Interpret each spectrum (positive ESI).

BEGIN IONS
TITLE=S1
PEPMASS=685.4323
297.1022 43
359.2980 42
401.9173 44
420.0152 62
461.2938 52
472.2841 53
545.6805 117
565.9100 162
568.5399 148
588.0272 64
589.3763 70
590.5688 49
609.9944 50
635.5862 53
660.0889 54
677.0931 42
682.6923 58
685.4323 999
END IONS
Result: Composition C42H63NaO4P+; not identified further. This ion alone may not settle the call. The spectrum may be mixed. RT = 716 s Collision energy 15.

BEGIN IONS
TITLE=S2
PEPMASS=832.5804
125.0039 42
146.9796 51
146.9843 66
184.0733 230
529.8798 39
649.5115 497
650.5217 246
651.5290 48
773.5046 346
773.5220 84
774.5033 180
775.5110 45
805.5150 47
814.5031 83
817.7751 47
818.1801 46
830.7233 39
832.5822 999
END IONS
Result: Likely the lipid PC 38:4 (C46H84NO8P, [M+Na]+). This ion alone may not settle the call. (p = 0.88) The spectrum may be mixed. RT = 719 s Collision energy 15.
Fragment ions: 146.9843: C4H4O4P+ | 650.5217: C37H74NNaO4P+ | 774.5033: C42H74NNaO8P+ (C4H10 lost) | 832.5822: C46H84NNaO8P+ precursor

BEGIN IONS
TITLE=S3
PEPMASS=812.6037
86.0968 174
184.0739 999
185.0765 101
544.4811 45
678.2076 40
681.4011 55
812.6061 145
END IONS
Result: Likely the lipid PC 38:4 (C46H84NO8P, [M+H]+). What was isolated is the M+2 isotope of that ion. (p = 0.72) The spectrum may be mixed. RT = 728 s Collision energy 15.

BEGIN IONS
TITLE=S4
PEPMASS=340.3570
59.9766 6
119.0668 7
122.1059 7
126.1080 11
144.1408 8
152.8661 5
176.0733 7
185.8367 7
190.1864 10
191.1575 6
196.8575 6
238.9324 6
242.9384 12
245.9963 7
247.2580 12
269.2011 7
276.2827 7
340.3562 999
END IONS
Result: Composition C22H46NO+; not identified further. This scan alone may not settle the call. RT = 731 s Collision energy 15.

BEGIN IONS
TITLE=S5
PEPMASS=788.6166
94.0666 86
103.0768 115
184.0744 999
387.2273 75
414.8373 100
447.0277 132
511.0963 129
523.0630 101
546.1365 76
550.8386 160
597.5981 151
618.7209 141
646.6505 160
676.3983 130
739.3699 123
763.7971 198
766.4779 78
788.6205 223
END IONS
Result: Likely formula C44H86NO8P ([M+H]+, ion C44H87NO8P+). Likely class: Glycerophospholipids. (p = 0.76) The spectrum may be mixed. RT = 741 s Collision energy 15.
Fragment ions: 184.0744: C5H15NO4P+ | 387.2273: C20H36O5P+ | 597.5981: C42H77O+ | 646.6505: C43H84NO2+ | 788.6205: C44H87NO8P+ precursor

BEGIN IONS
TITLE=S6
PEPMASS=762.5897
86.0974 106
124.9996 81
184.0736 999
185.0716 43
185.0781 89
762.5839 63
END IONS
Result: Likely the lipid PC 34:1 (C42H82NO8P, [M+H]+). What was isolated is the M+2 isotope of that ion. (p = 0.84) The spectrum may be mixed. RT = 750 s Collision energy 15.

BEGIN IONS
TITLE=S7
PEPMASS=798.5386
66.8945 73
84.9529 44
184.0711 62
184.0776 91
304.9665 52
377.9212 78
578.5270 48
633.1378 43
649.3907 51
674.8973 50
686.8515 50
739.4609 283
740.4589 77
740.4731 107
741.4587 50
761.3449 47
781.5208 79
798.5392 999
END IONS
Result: Best ion formula, uncertain: C42H82KNO8P+. This ion alone may not settle the call. The spectrum may be mixed. RT = 751 s Collision energy 15.

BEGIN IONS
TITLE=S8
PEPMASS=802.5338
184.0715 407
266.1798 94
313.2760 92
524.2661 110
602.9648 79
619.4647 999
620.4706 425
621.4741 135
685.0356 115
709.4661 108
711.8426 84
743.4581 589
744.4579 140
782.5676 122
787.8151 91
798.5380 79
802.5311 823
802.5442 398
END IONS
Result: Likely the lipid PC O-36:6;O (C44H78NO8P, [M+Na]+). (p = 0.76) The spectrum may be mixed. RT = 752 s Collision energy 15.
Fragment ions: 313.2760: C19H37O3+ | 743.4581: C41H69NaO8P+ (C3H9N lost) | 744.4579: C40H68NNaO8P+ (C4H10 lost) | 802.5311: C44H78NNaO8P+ precursor | 802.5442: C44H78NNaO8P+ precursor

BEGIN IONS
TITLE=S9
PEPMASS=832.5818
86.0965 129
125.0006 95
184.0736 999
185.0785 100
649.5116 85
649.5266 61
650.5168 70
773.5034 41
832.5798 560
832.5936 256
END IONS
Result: Likely formula C48H82NO8P ([M+H]+, ion C48H83NO8P+). Likely class: Glycerophospholipids. This scan alone may not settle the call. (p = 0.92) The spectrum may be mixed. RT = 760 s Collision energy 15.
Fragment ions: 86.0965: C5H12N+ | 125.0006: C2H6O4P+ | 184.0736: C5H15NO4P+ | 832.5798: C48H83NO8P+ precursor | 832.5936: C48H83NO8P+ precursor

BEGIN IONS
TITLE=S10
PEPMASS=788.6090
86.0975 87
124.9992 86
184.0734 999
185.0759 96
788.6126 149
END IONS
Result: Likely formula C44H86NO8P ([M+H]+, ion C44H87NO8P+). Likely class: Glycerophospholipids. This scan alone may not settle the call. (p = 0.91) The spectrum may be mixed. RT = 795 s Collision energy 15.
Fragment ions: 86.0975: C5H12N+ | 124.9992: C2H6O4P+ | 184.0734: C5H15NO4P+ | 788.6126: C44H87NO8P+ precursor

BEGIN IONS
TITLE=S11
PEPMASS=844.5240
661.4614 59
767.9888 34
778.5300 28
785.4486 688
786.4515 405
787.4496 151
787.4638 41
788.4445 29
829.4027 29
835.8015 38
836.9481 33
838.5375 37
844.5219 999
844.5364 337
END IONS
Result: Likely the lipid PC 38:6 (C46H80NO8P, [M+K]+). This ion alone may not settle the call. (p = 0.88). RT = 797 s Collision energy 15.
Fragment ions: 785.4486: C43H71KO8P+ (C3H9N lost) | 786.4515: C42H70KNO8P+ (C4H10 lost) | 787.4638: C43H73KO8P+ (C3H7N lost) | 844.5219: C46H80KNO8P+ precursor | 844.5364: C46H80KNO8P+ precursor

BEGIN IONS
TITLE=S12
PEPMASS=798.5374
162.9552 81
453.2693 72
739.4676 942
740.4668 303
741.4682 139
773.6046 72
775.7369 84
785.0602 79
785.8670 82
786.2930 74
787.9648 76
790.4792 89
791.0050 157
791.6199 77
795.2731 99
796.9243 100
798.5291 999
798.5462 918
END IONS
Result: Tentatively the lipid PC 34:1 (C42H82NO8P, [M+K]+). This ion alone may not settle the call. (p = 0.64) The spectrum may be mixed. RT = 799 s Collision energy 15.
Fragment ions: 162.9552: C2H5KO4P+ | 739.4676: C39H73KO8P+ (C3H9N lost) | 740.4668: C38H72KNO8P+ (C4H10 lost) | 798.5462: C42H82KNO8P+ precursor

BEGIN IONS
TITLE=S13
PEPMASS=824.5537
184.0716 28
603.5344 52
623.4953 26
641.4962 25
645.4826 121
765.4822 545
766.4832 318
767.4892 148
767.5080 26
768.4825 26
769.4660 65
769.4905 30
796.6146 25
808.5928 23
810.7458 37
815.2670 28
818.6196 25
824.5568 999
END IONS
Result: Likely the lipid PC 36:2 (C44H84NO8P, [M+K]+). This ion alone may not settle the call. (p = 0.73). RT = 802 s Collision energy 15.
Fragment ions: 603.5344: C39H71O4+ | 765.4822: C41H75KO8P+ (C3H9N lost) | 766.4832: C40H74KNO8P+ (C4H10 lost) | 824.5568: C44H84KNO8P+ precursor

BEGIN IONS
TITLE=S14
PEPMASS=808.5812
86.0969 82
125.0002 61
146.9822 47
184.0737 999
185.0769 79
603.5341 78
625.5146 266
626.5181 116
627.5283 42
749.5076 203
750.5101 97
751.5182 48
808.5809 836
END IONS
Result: Tentatively the lipid PC 38:5 (C46H82NO8P, [M+H]+). This ion alone may not settle the call. (p = 0.68). RT = 806 s Collision energy 15.
Fragment ions: 86.0969: C5H12N+ | 125.0002: C2H6O4P+ | 184.0737: C5H15NO4P+ | 603.5341: C39H71O4+ | 749.5076: C43H74O8P+ (C3H9N lost) | 808.5809: C46H83NO8P+ precursor

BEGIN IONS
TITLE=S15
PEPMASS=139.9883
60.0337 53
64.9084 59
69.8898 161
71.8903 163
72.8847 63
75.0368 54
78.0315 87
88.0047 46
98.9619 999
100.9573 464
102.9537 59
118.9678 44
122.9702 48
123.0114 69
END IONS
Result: Likely inorganic or metal-containing ion. This scan alone may not settle the call. (p = 0.78). RT = 809 s Collision energy 15.

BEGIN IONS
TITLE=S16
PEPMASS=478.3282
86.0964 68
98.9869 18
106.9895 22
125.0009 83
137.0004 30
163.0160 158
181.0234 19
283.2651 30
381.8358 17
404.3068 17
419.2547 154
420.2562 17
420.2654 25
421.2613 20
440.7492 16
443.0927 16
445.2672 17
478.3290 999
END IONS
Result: Tentatively the lipid LPC 16:0 (C24H50NO7P, [M+H-H2O]+). (p = 0.70). RT = 810 s Collision energy 15.
Fragment ions: 86.0964: C5H12N+ | 106.9895: C2H4O3P+ | 125.0009: C2H6O4P+ | 137.0004: C3H6O4P+ | 163.0160: C5H8O4P+ | 283.2651: C18H35O2+ | 419.2547: C21H40O6P+ (C3H9N lost) | 478.3290: C24H49NO6P+ precursor

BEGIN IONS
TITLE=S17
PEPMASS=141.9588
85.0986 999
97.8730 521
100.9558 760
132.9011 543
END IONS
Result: Likely inorganic or metal-containing ion. This scan alone may not settle the call. (p = 0.76). RT = 826 s Collision energy 15.

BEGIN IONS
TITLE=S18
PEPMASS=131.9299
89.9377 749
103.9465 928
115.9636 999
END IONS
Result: Likely inorganic or metal-containing ion. This scan alone may not settle the call. (p = 0.77). RT = 827 s Collision energy 15.

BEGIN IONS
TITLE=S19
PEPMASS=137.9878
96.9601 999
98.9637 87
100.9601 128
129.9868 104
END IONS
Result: Likely inorganic or metal-containing ion. This scan alone may not settle the call. (p = 0.78). RT = 830 s Collision energy 15.

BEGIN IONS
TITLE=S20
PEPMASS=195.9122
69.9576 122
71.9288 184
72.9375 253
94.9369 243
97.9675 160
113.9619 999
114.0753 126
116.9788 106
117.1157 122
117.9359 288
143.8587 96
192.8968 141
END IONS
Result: Likely inorganic or metal-containing ion. This scan alone may not settle the call. (p = 0.78). RT = 830 s Collision energy 15.

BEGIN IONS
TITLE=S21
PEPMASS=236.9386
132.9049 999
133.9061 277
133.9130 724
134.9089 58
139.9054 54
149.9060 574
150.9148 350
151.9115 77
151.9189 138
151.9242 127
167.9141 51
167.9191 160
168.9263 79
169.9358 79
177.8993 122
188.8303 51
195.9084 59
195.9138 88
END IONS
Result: Likely inorganic or metal-containing ion. (p = 0.80). RT = 831 s Collision energy 15.

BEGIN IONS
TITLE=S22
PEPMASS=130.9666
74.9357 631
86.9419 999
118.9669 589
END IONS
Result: Likely inorganic or metal-containing ion. This scan alone may not settle the call. (p = 0.78). RT = 835 s Collision energy 15.

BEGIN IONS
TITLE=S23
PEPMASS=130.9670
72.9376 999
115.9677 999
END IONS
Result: Likely inorganic or metal-containing ion. (p = 0.80). RT = 844 s Collision energy 15.

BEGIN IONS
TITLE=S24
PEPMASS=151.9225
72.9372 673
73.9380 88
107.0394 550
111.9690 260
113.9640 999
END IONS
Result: Likely inorganic or metal-containing ion. This scan alone may not settle the call. (p = 0.78). RT = 844 s Collision energy 15.

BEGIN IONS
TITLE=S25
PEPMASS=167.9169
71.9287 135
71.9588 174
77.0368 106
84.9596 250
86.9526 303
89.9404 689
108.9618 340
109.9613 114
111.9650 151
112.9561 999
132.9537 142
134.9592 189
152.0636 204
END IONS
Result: Likely inorganic or metal-containing ion. This scan alone may not settle the call. (p = 0.78). RT = 848 s Collision energy 15.

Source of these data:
Mass spectrometer: Waters SYNAPT G2-S
